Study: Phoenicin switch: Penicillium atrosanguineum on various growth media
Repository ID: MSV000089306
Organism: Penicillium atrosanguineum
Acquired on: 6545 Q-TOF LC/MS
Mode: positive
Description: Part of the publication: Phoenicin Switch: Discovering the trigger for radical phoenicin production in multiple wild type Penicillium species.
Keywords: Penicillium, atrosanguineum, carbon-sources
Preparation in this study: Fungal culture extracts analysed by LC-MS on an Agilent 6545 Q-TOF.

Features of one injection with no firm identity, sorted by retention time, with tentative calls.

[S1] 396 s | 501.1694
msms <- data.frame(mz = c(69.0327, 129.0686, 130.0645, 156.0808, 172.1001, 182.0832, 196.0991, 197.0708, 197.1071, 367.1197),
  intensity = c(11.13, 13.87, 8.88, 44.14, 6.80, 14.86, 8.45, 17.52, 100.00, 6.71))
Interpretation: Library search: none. No formula scored well. Small ions: 156.0808 C11H10N+, 130.0645 C9H8N+.

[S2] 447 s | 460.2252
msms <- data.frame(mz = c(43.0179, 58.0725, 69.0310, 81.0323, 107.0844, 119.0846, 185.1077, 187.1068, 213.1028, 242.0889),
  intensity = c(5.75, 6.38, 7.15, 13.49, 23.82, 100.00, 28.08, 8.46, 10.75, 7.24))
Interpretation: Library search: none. No formula scored well. Small ions: 119.0846 C9H11+, 43.0179 C2H3O+.

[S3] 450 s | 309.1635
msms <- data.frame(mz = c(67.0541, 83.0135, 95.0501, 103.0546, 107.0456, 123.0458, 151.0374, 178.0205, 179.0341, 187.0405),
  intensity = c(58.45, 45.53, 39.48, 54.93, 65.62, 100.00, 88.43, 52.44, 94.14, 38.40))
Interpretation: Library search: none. No formula scored well. Small ions: 103.0546 C8H7+, 83.0135 C4H3O2+, 67.0541 C5H7+.

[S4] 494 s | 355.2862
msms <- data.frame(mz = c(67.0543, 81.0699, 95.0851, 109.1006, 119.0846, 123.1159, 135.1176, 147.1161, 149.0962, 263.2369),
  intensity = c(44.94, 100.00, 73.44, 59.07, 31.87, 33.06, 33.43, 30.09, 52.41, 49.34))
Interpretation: Ion C21H39O4+, likely [M+H]+ of C21H38O4; structure open. (p = 0.94).
Annotated peaks: m/z 263.2369 C18H31O+ | m/z 149.0962 C10H13O+ | m/z 147.1161 C11H15+ | m/z 135.1176 C10H15+ | m/z 123.1159 C9H15+ | m/z 119.0846 C9H11+ | m/z 109.1006 C8H13+ | m/z 95.0851 C7H11+ | m/z 81.0699 C6H9+ | m/z 67.0543 C5H7+

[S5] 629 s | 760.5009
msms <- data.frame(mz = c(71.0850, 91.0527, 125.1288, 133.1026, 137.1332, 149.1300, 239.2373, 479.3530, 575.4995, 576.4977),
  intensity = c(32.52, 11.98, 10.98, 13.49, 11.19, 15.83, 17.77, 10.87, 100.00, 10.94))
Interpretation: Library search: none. No formula scored well. Small ions: 137.1332 C10H17+, 71.0850 C5H11+.

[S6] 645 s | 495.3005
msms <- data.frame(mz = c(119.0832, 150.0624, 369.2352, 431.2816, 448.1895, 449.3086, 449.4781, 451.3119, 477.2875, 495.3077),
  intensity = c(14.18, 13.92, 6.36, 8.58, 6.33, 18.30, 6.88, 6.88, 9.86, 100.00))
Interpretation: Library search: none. No formula scored well. Mass differences fit CO2 to 451.3119.

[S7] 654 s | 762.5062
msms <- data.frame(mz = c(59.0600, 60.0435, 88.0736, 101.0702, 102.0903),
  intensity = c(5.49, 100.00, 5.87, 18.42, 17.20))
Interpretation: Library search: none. No formula scored well. Small ions: 101.0702 C4H9N2O+, 60.0435 C2H6NO+, 59.0600 C2H7N2+.
